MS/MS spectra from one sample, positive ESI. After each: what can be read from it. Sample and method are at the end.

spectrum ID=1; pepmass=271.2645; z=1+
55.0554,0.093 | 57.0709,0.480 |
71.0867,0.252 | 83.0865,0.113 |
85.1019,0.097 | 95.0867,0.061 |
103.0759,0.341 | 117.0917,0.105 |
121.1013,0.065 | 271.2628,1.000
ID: Fragments with one fitting formula: 117.0917 C6H13O2+, 103.0759 C5H11O2+, 85.1019 C6H13+, 83.0865 C6H11+. No formula scored well. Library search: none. RT 84.7 min.

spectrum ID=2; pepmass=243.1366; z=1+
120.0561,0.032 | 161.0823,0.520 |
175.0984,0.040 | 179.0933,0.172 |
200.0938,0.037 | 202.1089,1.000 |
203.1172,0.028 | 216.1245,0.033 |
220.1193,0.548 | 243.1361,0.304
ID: Composition C12H15N6+; not identified further. Another ion of the same compound would help confirm this. RT 84.7 min.

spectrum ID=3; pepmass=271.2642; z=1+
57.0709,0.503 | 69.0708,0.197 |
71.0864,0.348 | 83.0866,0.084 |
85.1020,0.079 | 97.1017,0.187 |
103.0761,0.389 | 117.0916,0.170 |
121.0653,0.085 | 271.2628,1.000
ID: Fragments with one fitting formula: 117.0916 C6H13O2+, 103.0761 C5H11O2+, 97.1017 C7H13+, 85.1020 C6H13+, 83.0866 C6H11+, 71.0864 C5H11+, 69.0708 C5H9+. No formula scored well. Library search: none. RT 84.6 min.

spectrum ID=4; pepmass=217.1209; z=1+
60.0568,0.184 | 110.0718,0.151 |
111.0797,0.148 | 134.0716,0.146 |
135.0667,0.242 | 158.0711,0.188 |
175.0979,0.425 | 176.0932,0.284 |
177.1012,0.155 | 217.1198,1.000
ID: Tentative composition C10H13N6+. Estimated probability 0.74. RT 84.7 min.
Annotated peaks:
  m/z 110.0718 C5H8N3+
  m/z 134.0716 C7H8N3+
  m/z 135.0667 C6H7N4+
  m/z 175.0979 C9H11N4+
  m/z 176.0932 C8H10N5+
  m/z 177.1012 C8H11N5+•
  m/z 217.1198 C10H13N6+ (precursor)

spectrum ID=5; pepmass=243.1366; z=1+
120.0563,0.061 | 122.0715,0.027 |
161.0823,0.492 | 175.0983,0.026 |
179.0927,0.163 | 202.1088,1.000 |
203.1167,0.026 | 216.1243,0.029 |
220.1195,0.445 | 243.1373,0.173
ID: Composition C12H15N6+; not identified further. Another ion of the same compound would help confirm this. RT 84.8 min.

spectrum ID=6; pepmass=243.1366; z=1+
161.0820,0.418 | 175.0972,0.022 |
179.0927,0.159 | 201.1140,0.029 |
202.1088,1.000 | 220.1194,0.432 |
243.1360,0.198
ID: Composition C12H15N6+; not identified further. Another ion of the same compound would help confirm this. RT 84.8 min.

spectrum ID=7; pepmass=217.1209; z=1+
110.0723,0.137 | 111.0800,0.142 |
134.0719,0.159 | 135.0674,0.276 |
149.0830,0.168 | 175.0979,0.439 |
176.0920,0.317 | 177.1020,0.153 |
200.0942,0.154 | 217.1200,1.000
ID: Tentative composition C10H13N6+. Estimated probability 0.74. RT 84.9 min.
Annotated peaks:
  m/z 110.0723 C5H8N3+
  m/z 134.0719 C7H8N3+
  m/z 135.0674 C6H7N4+
  m/z 149.0830 C7H9N4+
  m/z 177.1020 C8H11N5+•
  m/z 200.0942 C10H10N5+
  m/z 217.1200 C10H13N6+ (precursor)

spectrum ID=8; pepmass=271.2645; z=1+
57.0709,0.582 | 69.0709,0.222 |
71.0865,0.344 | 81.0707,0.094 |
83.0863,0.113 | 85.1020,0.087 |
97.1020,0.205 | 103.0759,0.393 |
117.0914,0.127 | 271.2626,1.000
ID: Fragments with one fitting formula: 117.0914 C6H13O2+, 103.0759 C5H11O2+, 97.1020 C7H13+, 85.1020 C6H13+, 83.0863 C6H11+, 71.0865 C5H11+, 69.0709 C5H9+. No formula scored well. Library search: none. RT 84.8 min.

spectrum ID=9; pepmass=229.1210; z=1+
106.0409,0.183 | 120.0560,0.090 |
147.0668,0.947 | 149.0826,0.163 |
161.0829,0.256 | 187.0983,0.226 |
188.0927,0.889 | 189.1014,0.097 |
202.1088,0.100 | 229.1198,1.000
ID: Tentative composition C11H13N6+. Estimated probability 0.66. RT 84.8 min.
Annotated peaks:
  m/z 106.0409 C5H4N3+
  m/z 120.0560 C6H6N3+
  m/z 147.0668 C7H7N4+
  m/z 149.0826 C7H9N4+
  m/z 161.0829 C8H9N4+
  m/z 187.0983 C10H11N4+
  m/z 189.1014 C9H11N5+•
  m/z 229.1198 C11H13N6+ (precursor)

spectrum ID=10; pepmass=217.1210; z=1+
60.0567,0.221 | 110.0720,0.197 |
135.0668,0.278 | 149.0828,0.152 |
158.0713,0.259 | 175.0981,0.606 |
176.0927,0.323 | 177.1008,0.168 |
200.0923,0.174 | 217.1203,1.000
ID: Tentative composition C10H13N6+. Estimated probability 0.74. RT 84.8 min.
Annotated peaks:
  m/z 110.0720 C5H8N3+
  m/z 135.0668 C6H7N4+
  m/z 149.0828 C7H9N4+
  m/z 158.0713 C9H8N3+
  m/z 175.0981 C9H11N4+
  m/z 217.1203 C10H13N6+ (precursor)

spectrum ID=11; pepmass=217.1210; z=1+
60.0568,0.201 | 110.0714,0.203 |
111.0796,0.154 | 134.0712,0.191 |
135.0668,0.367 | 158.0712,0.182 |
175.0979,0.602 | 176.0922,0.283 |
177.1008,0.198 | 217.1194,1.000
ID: Fragments with one fitting formula: 110.0714 C5H8N3+. Often a marker: 110.0714 (histidine immonium); isomers are possible. No formula scored well. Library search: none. RT 84.9 min.

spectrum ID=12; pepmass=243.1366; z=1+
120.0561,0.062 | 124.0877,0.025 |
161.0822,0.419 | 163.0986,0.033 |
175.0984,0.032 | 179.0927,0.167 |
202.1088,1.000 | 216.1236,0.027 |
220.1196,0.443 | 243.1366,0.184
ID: Composition C12H15N6+; not identified further. Another ion of the same compound would help confirm this. RT 84.8 min.

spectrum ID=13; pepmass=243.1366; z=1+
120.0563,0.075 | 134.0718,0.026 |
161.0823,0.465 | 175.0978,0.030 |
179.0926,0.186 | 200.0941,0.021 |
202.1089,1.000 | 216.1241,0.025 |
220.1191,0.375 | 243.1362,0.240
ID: Composition C12H15N6+; not identified further. Another ion of the same compound would help confirm this. RT 84.9 min.

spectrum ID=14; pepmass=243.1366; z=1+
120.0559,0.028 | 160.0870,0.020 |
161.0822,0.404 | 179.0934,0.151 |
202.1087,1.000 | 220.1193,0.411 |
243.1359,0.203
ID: Composition C12H15N6+; not identified further. Another ion of the same compound would help confirm this. RT 84.6 min.

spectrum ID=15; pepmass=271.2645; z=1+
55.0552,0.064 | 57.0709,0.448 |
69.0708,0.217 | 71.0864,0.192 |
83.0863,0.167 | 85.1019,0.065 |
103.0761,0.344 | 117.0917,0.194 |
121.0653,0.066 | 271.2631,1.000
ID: Fragments with one fitting formula: 117.0917 C6H13O2+, 103.0761 C5H11O2+, 85.1019 C6H13+, 83.0863 C6H11+, 71.0864 C5H11+, 69.0708 C5H9+, 55.0552 C4H7+. No formula scored well. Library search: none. RT 84.8 min.

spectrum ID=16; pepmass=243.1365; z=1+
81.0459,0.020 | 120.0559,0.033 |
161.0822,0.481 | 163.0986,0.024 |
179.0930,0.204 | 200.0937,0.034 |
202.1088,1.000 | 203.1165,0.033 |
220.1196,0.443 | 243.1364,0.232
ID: Composition C12H15N6+; not identified further. Another ion of the same compound would help confirm this. RT 84.6 min.

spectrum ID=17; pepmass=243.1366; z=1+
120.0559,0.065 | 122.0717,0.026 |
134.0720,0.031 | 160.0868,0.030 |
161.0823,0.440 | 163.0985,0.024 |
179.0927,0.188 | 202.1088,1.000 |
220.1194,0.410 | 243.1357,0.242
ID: Composition C12H15N6+; not identified further. Another ion of the same compound would help confirm this. RT 84.7 min.

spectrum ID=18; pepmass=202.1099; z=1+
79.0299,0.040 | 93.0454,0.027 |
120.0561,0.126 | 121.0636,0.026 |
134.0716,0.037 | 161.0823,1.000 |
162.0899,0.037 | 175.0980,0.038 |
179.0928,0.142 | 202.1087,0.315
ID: Composition C10H12N5+; not identified further. A better scan would help confirm this. Estimated probability 0.93. RT 84.9 min.
Annotated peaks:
  m/z 120.0561 C6H6N3+
  m/z 161.0823 C8H9N4+
  m/z 202.1087 C10H12N5+ (precursor)

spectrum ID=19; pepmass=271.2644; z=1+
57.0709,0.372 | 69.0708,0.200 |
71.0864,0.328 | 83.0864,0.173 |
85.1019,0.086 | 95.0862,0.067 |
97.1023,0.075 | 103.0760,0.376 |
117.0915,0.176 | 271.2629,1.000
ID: Fragments with one fitting formula: 117.0915 C6H13O2+, 103.0760 C5H11O2+, 97.1023 C7H13+, 85.1019 C6H13+, 83.0864 C6H11+, 71.0864 C5H11+, 69.0708 C5H9+. No formula scored well. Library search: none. RT 84.6 min.

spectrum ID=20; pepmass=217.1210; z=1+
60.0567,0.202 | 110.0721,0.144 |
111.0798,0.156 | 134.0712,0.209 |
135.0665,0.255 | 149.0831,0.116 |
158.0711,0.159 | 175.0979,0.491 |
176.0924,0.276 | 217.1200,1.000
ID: Tentative composition C10H13N6+. Estimated probability 0.74. RT 84.7 min.
Annotated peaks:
  m/z 110.0721 C5H8N3+
  m/z 134.0712 C7H8N3+
  m/z 135.0665 C6H7N4+
  m/z 149.0831 C7H9N4+
  m/z 175.0979 C9H11N4+
  m/z 217.1200 C10H13N6+ (precursor)

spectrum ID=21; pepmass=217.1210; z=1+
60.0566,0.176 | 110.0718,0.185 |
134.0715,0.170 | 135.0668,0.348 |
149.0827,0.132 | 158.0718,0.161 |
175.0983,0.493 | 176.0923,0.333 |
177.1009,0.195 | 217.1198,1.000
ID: Tentative composition C10H13N6+. Estimated probability 0.74. RT 84.6 min.
Annotated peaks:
  m/z 110.0718 C5H8N3+
  m/z 134.0715 C7H8N3+
  m/z 135.0668 C6H7N4+
  m/z 149.0827 C7H9N4+
  m/z 158.0718 C9H8N3+
  m/z 175.0983 C9H11N4+
  m/z 217.1198 C10H13N6+ (precursor)

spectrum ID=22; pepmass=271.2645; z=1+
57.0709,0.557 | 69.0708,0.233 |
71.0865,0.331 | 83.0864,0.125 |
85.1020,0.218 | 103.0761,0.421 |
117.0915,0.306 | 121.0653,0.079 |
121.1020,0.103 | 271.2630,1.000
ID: Fragments with one fitting formula: 117.0915 C6H13O2+, 103.0761 C5H11O2+, 85.1020 C6H13+, 83.0864 C6H11+, 71.0865 C5H11+, 69.0708 C5H9+. No formula scored well. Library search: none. RT 84.7 min.

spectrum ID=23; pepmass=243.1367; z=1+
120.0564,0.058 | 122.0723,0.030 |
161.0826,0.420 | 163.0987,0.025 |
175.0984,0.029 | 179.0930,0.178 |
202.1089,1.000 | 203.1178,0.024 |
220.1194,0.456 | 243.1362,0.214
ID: Composition C12H15N6+; not identified further. Another ion of the same compound would help confirm this. RT 84.8 min.

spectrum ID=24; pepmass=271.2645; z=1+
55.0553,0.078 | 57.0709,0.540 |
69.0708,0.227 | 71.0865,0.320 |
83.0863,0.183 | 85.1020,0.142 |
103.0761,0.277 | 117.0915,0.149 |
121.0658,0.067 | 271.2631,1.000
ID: Fragments with one fitting formula: 117.0915 C6H13O2+, 103.0761 C5H11O2+, 85.1020 C6H13+, 83.0863 C6H11+, 71.0865 C5H11+, 69.0708 C5H9+. No formula scored well. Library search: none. RT 84.7 min.

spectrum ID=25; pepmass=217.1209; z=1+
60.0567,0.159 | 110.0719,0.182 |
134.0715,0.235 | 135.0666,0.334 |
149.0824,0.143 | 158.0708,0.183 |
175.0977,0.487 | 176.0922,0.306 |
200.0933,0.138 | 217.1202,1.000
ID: Tentative composition C10H13N6+. Estimated probability 0.74. RT 84.8 min.
Annotated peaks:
  m/z 110.0719 C5H8N3+
  m/z 134.0715 C7H8N3+
  m/z 135.0666 C6H7N4+
  m/z 149.0824 C7H9N4+
  m/z 200.0933 C10H10N5+
  m/z 217.1202 C10H13N6+ (precursor)

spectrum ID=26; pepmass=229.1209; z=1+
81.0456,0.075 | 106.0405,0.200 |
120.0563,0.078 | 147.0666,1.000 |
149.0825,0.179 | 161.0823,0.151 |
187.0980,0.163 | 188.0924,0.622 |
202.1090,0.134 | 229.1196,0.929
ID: Tentative composition C11H13N6+. This spectrum alone may not be enough to confirm it. Estimated probability 0.69. RT 84.8 min.
Annotated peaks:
  m/z 81.0456 C4H5N2+
  m/z 106.0405 C5H4N3+
  m/z 120.0563 C6H6N3+
  m/z 147.0666 C7H7N4+
  m/z 149.0825 C7H9N4+
  m/z 161.0823 C8H9N4+
  m/z 187.0980 C10H11N4+
  m/z 202.1090 C10H12N5+
  m/z 229.1196 C11H13N6+ (precursor)

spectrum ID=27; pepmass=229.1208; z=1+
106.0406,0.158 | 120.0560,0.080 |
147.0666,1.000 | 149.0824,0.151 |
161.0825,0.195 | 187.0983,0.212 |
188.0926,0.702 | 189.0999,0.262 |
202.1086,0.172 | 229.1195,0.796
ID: Fragments with one fitting formula: 120.0560 C6H6N3+, 106.0406 C5H4N3+. No formula scored well. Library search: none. RT 84.6 min.

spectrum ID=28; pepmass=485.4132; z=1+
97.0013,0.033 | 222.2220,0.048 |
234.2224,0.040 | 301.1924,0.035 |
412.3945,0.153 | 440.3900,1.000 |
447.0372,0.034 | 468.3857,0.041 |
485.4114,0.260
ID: Candidate ion formulas, none certain: C31H53N2O2+ (score 0.80, explains 62%). Top candidate: [M+H]+ of C31H52N2O2. Assuming C31H53N2O2+: assigned ions: 468.3857 C31H50NO2+, 440.3900 C30H50NO+, 222.2220 C15H28N+. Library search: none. RT 84.8 min.

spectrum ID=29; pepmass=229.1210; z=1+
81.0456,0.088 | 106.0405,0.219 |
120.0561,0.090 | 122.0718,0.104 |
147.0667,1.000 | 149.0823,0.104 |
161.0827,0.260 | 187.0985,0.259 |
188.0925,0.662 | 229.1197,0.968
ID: Tentative composition C11H13N6+. Estimated probability 0.57. RT 84.9 min.
Annotated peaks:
  m/z 81.0456 C4H5N2+
  m/z 106.0405 C5H4N3+
  m/z 120.0561 C6H6N3+
  m/z 122.0718 C6H8N3+
  m/z 147.0667 C7H7N4+
  m/z 149.0823 C7H9N4+
  m/z 161.0827 C8H9N4+
  m/z 187.0985 C10H11N4+
  m/z 229.1197 C11H13N6+ (precursor)

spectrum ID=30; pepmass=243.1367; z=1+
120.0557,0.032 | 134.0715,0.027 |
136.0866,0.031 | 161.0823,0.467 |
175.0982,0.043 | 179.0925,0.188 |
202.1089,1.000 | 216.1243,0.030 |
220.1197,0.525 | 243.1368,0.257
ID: Composition C12H15N6+; not identified further. Another ion of the same compound would help confirm this. RT 84.7 min.

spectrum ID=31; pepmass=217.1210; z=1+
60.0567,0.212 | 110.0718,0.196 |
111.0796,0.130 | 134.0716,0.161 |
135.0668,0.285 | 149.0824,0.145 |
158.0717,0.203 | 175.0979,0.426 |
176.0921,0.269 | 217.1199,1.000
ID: Tentative composition C10H13N6+. Estimated probability 0.74. RT 84.8 min.
Annotated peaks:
  m/z 110.0718 C5H8N3+
  m/z 134.0716 C7H8N3+
  m/z 135.0668 C6H7N4+
  m/z 149.0824 C7H9N4+
  m/z 158.0717 C9H8N3+
  m/z 175.0979 C9H11N4+
  m/z 217.1199 C10H13N6+ (precursor)

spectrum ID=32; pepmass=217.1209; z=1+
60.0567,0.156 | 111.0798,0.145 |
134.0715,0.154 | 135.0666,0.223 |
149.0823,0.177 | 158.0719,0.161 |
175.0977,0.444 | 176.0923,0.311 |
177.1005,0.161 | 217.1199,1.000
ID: Tentative composition C10H13N6+. Estimated probability 0.74. RT 84.7 min.
Annotated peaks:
  m/z 134.0715 C7H8N3+
  m/z 135.0666 C6H7N4+
  m/z 149.0823 C7H9N4+
  m/z 158.0719 C9H8N3+
  m/z 217.1199 C10H13N6+ (precursor)

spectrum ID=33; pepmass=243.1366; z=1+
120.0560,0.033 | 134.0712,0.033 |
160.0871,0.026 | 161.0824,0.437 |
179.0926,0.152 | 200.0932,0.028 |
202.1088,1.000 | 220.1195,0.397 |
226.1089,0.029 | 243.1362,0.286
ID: Composition C12H15N6+; not identified further. Another ion of the same compound would help confirm this. RT 84.7 min.

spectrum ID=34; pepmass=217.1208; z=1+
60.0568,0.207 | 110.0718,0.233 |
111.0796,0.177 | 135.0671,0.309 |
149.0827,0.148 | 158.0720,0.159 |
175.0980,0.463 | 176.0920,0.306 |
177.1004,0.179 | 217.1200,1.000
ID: Tentative composition C10H13N6+. Estimated probability 0.74. RT 84.6 min.
Annotated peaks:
  m/z 110.0718 C5H8N3+
  m/z 135.0671 C6H7N4+
  m/z 149.0827 C7H9N4+
  m/z 158.0720 C9H8N3+
  m/z 175.0980 C9H11N4+
  m/z 217.1200 C10H13N6+ (precursor)

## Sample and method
Organism or sample type: Streptomyces coelicolor
Instrument: Diones UltiMate 3000
Study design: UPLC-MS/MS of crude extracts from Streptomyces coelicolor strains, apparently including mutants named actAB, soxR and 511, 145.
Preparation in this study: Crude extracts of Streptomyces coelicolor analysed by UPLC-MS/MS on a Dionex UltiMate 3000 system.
Title: Streptomyces data August 2019
